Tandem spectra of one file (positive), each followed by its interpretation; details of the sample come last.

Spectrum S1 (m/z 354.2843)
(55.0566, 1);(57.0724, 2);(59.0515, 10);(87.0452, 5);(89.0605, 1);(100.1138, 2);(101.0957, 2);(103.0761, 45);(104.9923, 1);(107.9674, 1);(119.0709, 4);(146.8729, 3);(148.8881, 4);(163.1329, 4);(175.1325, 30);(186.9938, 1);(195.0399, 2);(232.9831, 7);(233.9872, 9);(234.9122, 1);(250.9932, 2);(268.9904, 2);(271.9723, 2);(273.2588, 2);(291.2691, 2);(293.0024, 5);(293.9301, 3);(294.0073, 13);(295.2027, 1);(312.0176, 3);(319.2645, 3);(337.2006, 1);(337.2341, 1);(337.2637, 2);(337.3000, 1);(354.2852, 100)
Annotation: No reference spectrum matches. No formula scored well. Fragments with one fitting formula: 163.1329 C8H19O3+, 119.0709 C5H11O3+, 103.0761 C5H11O2+, 87.0452 C4H7O2+. RT 15.3 min.

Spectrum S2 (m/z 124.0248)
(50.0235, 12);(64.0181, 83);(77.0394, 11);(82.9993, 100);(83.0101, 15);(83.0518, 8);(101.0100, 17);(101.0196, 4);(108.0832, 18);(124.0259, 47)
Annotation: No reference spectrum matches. No formula scored well. Fragments with one fitting formula: 64.0181 C4H2N+. RT 18.6 min.

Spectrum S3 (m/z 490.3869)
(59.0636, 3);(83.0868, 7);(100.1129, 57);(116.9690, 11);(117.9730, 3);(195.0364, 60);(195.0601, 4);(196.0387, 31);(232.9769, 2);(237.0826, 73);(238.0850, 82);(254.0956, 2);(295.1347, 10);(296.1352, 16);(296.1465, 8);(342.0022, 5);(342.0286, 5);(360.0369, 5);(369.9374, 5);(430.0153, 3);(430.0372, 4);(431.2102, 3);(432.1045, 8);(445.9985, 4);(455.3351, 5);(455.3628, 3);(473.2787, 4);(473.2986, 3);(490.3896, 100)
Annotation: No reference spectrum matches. No formula scored well. Fragments with one fitting formula: 100.1129 C6H14N+, 83.0868 C6H11+. RT 16.6 min.

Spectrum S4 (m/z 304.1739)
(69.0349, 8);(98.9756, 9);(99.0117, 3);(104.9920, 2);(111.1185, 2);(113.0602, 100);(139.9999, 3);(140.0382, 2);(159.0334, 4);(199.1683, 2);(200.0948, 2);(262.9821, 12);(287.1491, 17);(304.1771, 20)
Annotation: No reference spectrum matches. Ranked ion formulas (unconfirmed): C14H26NO6+ (35% of fragment height). Mass differences fit NH3 to 287.1491. RT 19.1 min.

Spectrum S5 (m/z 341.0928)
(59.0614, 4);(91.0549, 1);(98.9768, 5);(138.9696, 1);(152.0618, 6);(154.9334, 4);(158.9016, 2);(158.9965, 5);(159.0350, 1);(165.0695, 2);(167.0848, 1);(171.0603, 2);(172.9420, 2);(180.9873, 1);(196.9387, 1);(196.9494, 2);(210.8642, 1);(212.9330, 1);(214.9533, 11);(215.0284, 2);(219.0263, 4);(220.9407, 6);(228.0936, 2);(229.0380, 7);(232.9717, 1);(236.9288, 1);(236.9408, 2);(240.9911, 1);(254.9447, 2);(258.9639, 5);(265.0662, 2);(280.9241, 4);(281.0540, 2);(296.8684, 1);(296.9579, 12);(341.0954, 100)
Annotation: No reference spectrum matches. No formula scored well. Fragments with one fitting formula: 91.0549 C7H7+, 59.0614 C2H7N2+. RT 18.8 min.

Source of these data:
Species: Homo sapiens
Method: QTOF positive mode
Material: blood plasma
Time: about 3 weeks, before tenth ECT
Treatment: electroconvulsive therapy
Clinical group: treatment-resistant depression
Title: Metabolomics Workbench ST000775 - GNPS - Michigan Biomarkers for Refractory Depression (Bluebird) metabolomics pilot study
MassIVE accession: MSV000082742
